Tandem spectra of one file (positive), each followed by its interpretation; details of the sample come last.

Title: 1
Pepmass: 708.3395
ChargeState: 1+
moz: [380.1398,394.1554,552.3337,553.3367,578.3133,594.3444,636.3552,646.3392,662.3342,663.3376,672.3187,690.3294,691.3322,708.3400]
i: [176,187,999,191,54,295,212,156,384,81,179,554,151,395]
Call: Precursor loses H2O to 690.3294, 2 H2O to 672.3187, CH2O2 to 662.3342. Retention 7.5 min.

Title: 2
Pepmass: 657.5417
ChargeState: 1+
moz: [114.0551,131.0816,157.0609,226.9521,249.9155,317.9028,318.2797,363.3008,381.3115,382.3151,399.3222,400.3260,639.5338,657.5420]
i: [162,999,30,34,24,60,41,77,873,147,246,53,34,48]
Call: C37H73N2O7+; most likely C37H72N2O7 as [M+H]+. No structure assigned. Retention 10.8 min.
Peak assignments: 114.0551 = C5H8NO2+; 131.0816 = C5H11N2O2+; 318.2797 = C21H36NO+; 381.3115 = C22H41N2O3+; 399.3222 = C22H43N2O4+; 657.5420 = C37H73N2O7+ (precursor)

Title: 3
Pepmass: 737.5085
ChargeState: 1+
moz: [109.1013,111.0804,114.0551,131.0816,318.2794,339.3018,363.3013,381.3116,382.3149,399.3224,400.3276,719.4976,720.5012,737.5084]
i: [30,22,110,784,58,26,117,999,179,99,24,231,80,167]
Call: Precursor loses H2O to 719.4976. Low-mass fragments fit 131.0816 C5H11N2O2+, 114.0551 C5H8NO2+. Retention 8.3 min.

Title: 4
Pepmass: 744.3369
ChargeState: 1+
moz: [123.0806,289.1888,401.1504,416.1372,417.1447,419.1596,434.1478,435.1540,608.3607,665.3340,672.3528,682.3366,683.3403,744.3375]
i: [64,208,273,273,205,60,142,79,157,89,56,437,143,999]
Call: Low-mass fragments fit 123.0806 C8H11O+. Retention 7.7 min.

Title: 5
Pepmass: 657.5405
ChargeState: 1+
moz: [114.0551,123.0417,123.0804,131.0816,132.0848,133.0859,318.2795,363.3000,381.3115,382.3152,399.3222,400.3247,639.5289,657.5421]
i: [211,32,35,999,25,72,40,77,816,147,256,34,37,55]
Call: C37H73N2O7+; most likely C37H72N2O7 as [M+H]+. No structure assigned. Retention 7.6 min.
Peak assignments: 114.0551 = C5H8NO2+; 131.0816 = C5H11N2O2+; 318.2795 = C21H36NO+; 381.3115 = C22H41N2O3+; 399.3222 = C22H43N2O4+; 657.5421 = C37H73N2O7+ (precursor)

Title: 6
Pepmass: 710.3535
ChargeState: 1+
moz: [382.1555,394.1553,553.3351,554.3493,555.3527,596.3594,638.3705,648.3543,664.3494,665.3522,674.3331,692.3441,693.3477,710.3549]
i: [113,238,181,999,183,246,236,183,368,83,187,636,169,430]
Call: Precursor loses H2O to 692.3441, 2 H2O to 674.3331, CH2O2 to 664.3494. Retention 7.4 min.

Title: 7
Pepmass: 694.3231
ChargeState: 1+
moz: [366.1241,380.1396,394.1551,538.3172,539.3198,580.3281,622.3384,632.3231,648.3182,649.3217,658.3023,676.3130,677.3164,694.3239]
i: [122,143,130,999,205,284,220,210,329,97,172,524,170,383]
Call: Precursor loses H2O to 676.3130, 2 H2O to 658.3023, CH2O2 to 648.3182. Retention 7.3 min.

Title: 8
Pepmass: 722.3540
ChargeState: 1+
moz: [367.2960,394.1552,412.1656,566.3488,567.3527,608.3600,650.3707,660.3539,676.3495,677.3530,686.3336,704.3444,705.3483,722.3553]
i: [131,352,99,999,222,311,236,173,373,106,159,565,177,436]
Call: Precursor loses H2O to 704.3444, 2 H2O to 686.3336, CH2O2 to 676.3495. Candidate ion formulas, none certain: C41H51ClF2N3O4+ 0.49. Retention 7.6 min.

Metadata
Sample origin: Flavobacterium sp. FV08
Acquired on: Q Exactive
Preparation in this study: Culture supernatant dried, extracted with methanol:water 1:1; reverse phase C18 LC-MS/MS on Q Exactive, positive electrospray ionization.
Material: culture supernatant
Extract: methanol-water (1:1)
Medium: R2A
Method: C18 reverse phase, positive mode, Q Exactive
Strain: Flavobacterium sp. FV08
Data set: Populus trees 153 microbial isolates
Tags: Populus tree, Plant-microbiome
